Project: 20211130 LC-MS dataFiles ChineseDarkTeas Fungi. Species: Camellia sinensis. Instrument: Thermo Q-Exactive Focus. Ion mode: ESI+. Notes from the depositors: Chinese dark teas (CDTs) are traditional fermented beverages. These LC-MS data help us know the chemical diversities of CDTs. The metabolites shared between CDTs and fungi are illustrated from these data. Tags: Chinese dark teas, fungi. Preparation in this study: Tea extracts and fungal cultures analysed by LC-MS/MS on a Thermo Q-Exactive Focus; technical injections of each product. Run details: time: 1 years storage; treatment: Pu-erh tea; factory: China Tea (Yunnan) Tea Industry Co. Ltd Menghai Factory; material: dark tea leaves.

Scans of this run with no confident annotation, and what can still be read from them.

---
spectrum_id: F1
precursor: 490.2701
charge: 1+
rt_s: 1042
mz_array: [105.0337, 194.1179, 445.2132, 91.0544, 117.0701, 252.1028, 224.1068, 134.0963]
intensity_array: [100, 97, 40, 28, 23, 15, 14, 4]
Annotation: Best ion formula, uncertain: C29H36N3O4+.
Peak assignments: m/z 91.0544 C7H7+ | m/z 105.0337 C7H5O+ | m/z 117.0701 C9H9+ | m/z 134.0963 C9H12N+ | m/z 194.1179 C11H16NO2+ | m/z 224.1068 C15H14NO+ | m/z 252.1028 C16H14NO2+ | m/z 445.2132 C27H29N2O4+ loss of C2H7N

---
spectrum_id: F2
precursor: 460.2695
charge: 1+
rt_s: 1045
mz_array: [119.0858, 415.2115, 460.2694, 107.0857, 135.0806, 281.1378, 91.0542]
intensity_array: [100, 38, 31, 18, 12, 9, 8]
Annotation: Best ion formula, uncertain: C26H38NO6+. A better scan would help confirm this.
Peak assignments: m/z 91.0542 C7H7+ | m/z 107.0857 C8H11+ | m/z 119.0858 C9H11+ | m/z 135.0806 C9H11O+ | m/z 415.2115 C24H31O6+ loss of C2H7N | m/z 460.2694 C26H38NO6+ (precursor)

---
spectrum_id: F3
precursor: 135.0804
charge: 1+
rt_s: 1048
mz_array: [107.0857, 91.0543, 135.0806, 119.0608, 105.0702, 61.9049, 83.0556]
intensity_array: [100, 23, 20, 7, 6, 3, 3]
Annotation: Likely formula C9H10O ([M+H]+, ion C9H11O+). Class: Benzene and substituted derivatives.
Peak assignments: m/z 91.0543 C7H7+ loss of C2H4O | m/z 105.0702 C8H9+ loss of CH2O | m/z 107.0857 C8H11+ loss of CO | m/z 135.0806 C9H11O+ (precursor)
Candidates for C9H10O [M+H]+, with the chance of each: 0.15 3,4-Dimethylbenzaldehyde, Cc1ccc(C=O)cc1C | 0.07 2,4-Dimethylbenzaldehyde, Cc1ccc(C=O)c(C)c1 | 0.04 3,5-Dimethylbenzaldehyde, Cc1cc(C)cc(C=O)c1 | 0.74 other

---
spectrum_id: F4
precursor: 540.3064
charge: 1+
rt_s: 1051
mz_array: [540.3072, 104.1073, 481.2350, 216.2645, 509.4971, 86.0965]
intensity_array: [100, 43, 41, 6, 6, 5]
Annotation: Probably LPC 18:3, C26H48NO7P, as [M+Na]+.

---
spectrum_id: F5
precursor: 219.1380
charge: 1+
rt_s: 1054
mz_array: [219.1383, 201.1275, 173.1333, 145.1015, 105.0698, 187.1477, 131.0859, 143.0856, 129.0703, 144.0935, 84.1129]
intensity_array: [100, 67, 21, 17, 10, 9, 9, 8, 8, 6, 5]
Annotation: Tentatively Pterosin B, Cc1cc2c(c(C)c1CCO)C(=O)C(C)C2 or a related isomer (C14H18O2, [M+H]+).
Peak assignments: m/z 105.0698 C8H9+ loss of C6H10O2 | m/z 129.0703 C10H9+ loss of C4H10O2 | m/z 131.0859 C10H11+ loss of C4H8O2 | m/z 143.0856 C11H11+ loss of C3H8O2 | m/z 145.1015 C11H13+ loss of C3H6O2 | m/z 173.1333 C13H17+ loss of CH2O2 | m/z 201.1275 C14H17O+ loss of H2O | m/z 219.1383 C14H19O2+ (precursor)
Candidates for C14H18O2 [M+H]+, with the chance of each: 0.45 Pterosin B, Cc1cc2c(c(C)c1CCO)C(=O)C(C)C2 | 0.03 5-ethyl-3-hydroxy-3,8-dimethyl-1,2-dihydroazulen-6-one, CCc1cc2c(c(C)cc1=O)CCC2(C)O | 0.52 other

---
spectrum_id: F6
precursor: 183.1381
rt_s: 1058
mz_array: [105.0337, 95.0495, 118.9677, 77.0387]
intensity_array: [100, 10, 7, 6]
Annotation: Best ion formula, uncertain: C11H19O2+. Some main peaks are unassigned, so the spectrum may be mixed.

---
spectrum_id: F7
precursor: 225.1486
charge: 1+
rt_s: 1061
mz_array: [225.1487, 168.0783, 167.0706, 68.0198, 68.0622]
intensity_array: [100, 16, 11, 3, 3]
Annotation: Likely formula C13H20O3 ([M+H]+, ion C13H21O3+).
Peak assignments: m/z 167.0706 C9H11O3+ loss of C4H10 | m/z 168.0783 C9H12O3+• | m/z 225.1487 C13H21O3+ (precursor)
Candidates for C13H20O3 [M+H]+, with the chance of each: 0.04 1,3,5-trimethoxy-2-(2-methylpropyl)benzene, COc1cc(OC)c(CC(C)C)c(OC)c1 | 0.04 1,2,3-trimethoxy-4-methyl-5-propan-2-ylbenzene, COc1cc(C(C)C)c(C)c(OC)c1OC | 0.03 COc1oc(CCC(C)C)c(C)c(=O)c1C (in silico) | 0.89 other

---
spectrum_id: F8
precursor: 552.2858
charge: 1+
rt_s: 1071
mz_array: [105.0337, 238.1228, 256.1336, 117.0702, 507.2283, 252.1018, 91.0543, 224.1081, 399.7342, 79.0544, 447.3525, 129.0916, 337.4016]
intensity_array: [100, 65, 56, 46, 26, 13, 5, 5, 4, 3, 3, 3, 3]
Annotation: Likely formula C34H34N2O4 ([M+NH4]+, ion C34H38N3O4+).
Peak assignments: m/z 91.0543 C7H7+ | m/z 105.0337 C7H5O+ | m/z 117.0702 C9H9+ | m/z 224.1081 C15H14NO+ | m/z 238.1228 C16H16NO+ | m/z 252.1018 C16H14NO2+ | m/z 256.1336 C16H18NO2+ | m/z 507.2283 C32H31N2O4+ loss of C2H7N
Candidates for C34H34N2O4 [M+NH4]+, with the chance of each: 0.14 O=C(NC(COC(=O)C(CCCc1ccccc1)NC(=O)c1ccccc1)Cc1ccccc1)c1ccccc1 (in silico) | 0.86 other
